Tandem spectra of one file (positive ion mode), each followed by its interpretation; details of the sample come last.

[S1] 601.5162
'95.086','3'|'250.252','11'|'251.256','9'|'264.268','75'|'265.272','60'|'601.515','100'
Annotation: Best ion formula, uncertain: C37H70NaO4+. This ion alone may not settle the call. Some main peaks are unassigned, so the spectrum may be mixed. RT 13.6 min. Energy setting: 25.

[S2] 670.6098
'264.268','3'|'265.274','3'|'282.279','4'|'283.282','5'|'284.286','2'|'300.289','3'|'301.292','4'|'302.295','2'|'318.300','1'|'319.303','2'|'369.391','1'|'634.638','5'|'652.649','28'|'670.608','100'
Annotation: Ion formula C42H81NNaO3+; adduct and structure open. This ion alone may not settle the call. The spectrum may be mixed. RT 13.7 min. Energy setting: 25.

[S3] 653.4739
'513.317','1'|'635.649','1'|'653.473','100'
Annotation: Ion formula C39H66NaO6+; adduct and structure open. This ion alone may not settle the call. RT 13.7 min. Energy setting: 25.

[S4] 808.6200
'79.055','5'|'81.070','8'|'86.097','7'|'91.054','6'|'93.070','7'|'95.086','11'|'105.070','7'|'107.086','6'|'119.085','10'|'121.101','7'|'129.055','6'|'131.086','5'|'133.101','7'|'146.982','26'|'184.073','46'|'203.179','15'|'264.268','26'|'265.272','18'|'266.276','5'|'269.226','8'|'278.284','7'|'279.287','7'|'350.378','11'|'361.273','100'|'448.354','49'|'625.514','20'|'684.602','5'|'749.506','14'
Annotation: Probably PE O-42:5, C47H86NO7P, as [M+H]+. Confidence 0.89. RT 13.7 min. Energy setting: 25.
Annotated peaks: m/z 448.354 C24H51NO4P+ | m/z 361.273 C23H37O3+ | m/z 350.378 C24H48N+ | m/z 278.284 C19H36N+ | m/z 269.226 C20H29+ | m/z 264.268 C18H34N+ | m/z 203.179 C15H23+ | m/z 184.073 C5H15NO4P+ | m/z 133.101 C10H13+ | m/z 131.086 C10H11+ | m/z 129.055 C6H9O3+ | m/z 121.101 C9H13+ | m/z 119.085 C9H11+ | m/z 107.086 C8H11+ | m/z 105.070 C8H9+ | m/z 95.086 C7H11+ | m/z 93.070 C7H9+ | m/z 91.054 C7H7+ | m/z 86.097 C5H12N+ | m/z 81.070 C6H9+ | m/z 79.055 C6H7+

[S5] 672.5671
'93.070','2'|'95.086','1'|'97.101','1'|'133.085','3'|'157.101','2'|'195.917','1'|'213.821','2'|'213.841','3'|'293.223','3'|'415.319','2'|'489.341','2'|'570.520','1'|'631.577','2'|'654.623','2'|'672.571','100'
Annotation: Ion formula C41H79KNO3+; adduct and structure open. This ion alone may not settle the call. RT 13.6 min. Energy setting: 25.

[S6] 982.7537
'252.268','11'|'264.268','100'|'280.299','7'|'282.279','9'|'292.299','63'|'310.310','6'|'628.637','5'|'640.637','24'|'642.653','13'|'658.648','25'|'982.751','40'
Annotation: Probably Hex2Cer 44:2;O2, C56H105NO13, as [M+H-H2O]+. Confidence 0.72. RT 13.7 min. Energy setting: 25.
Annotated peaks: m/z 982.751 C56H104NO12+ (precursor) | m/z 658.648 C44H84NO2+ | m/z 642.653 C44H84NO+ | m/z 310.310 C20H40NO+ | m/z 282.279 C18H36NO+ | m/z 264.268 C18H34N+ | m/z 252.268 C17H34N+

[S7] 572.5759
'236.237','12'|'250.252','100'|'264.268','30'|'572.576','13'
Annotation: Probably Cer 39:1;O2, C39H77NO3, as [M+H-2H2O]+. Confidence 0.71. RT 13.6 min. Energy setting: 25.
Annotated peaks: m/z 572.576 C39H74NO+ (precursor) | m/z 264.268 C18H34N+ | m/z 250.252 C17H32N+ | m/z 236.237 C16H30N+

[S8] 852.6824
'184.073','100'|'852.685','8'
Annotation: Ion C50H95NO7P+, likely [M+H]+ of C50H94NO7P; structure open. Class: Glycerophospholipids. Confidence 0.88. RT 13.6 min. Energy setting: 25.
Annotated peaks: m/z 852.685 C50H95NO7P+ (precursor) | m/z 184.073 C5H15NO4P+

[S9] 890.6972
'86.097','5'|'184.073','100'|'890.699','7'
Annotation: Best ion formula, uncertain: C53H97NO7P+. RT 13.7 min. Energy setting: 25.
Annotated peaks: m/z 890.699 C53H97NO7P+ (precursor) | m/z 184.073 C5H15NO4P+ | m/z 86.097 C5H12N+

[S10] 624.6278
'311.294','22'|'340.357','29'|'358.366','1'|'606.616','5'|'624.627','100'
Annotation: Ion C40H82NO3+, likely [M+H]+ of C40H81NO3; structure open. Confidence 0.96. RT 13.6 min. Energy setting: 25.
Candidates for C40H81NO3 [M+H]+, with the chance of each: 2-[2-hydroxyethyl(octadecyl)amino]ethyl octadecanoate, CCCCCCCCCCCCCCCCCCN(CCO)CCOC(=O)CCCCCCCCCCCCCCCCC: 30% | none of these: 70%
Annotated peaks: m/z 624.627 C40H82NO3+ (precursor) | m/z 340.357 C22H46NO+ | m/z 311.294 C20H39O2+

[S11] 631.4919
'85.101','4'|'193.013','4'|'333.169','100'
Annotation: Ion formula C39H67O6+; adduct and structure open. RT 13.7 min. Energy setting: 25.

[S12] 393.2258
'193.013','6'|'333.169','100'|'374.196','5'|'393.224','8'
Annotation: Ion C22H33O6+, likely [M+H]+ of C22H32O6; structure open. RT 13.7 min. Energy setting: 25.

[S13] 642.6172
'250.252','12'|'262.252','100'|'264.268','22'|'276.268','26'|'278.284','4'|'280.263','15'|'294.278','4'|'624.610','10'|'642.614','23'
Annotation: Tentatively the lipid Cer 43:3;O2 (C43H81NO3, [M+H-H2O]+). Confidence 0.59. RT 13.6 min. Energy setting: 25.
Annotated peaks: m/z 642.614 C43H80NO2+ (precursor) | m/z 624.610 C43H78NO+ (loss of H2O) | m/z 280.263 C18H34NO+ | m/z 278.284 C19H36N+ | m/z 276.268 C19H34N+ | m/z 264.268 C18H34N+ | m/z 262.252 C18H32N+ | m/z 250.252 C17H32N+

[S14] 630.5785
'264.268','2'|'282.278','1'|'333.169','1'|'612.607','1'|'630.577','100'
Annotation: Ion formula C39H77NNaO3+; adduct and structure open. This ion alone may not settle the call. RT 13.7 min. Energy setting: 25.

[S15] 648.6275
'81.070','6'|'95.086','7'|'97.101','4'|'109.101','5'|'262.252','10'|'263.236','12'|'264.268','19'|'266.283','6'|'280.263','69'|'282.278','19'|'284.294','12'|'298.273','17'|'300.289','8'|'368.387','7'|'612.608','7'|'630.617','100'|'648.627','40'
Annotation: Ion formula C42H82NO3+; adduct and structure open. RT 13.6 min. Energy setting: 25.

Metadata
Species: Homo sapiens
Instrument: ABI Sciex 6600 TripleTOF
Genotype: wild type
Material: Cultured cells
Strain: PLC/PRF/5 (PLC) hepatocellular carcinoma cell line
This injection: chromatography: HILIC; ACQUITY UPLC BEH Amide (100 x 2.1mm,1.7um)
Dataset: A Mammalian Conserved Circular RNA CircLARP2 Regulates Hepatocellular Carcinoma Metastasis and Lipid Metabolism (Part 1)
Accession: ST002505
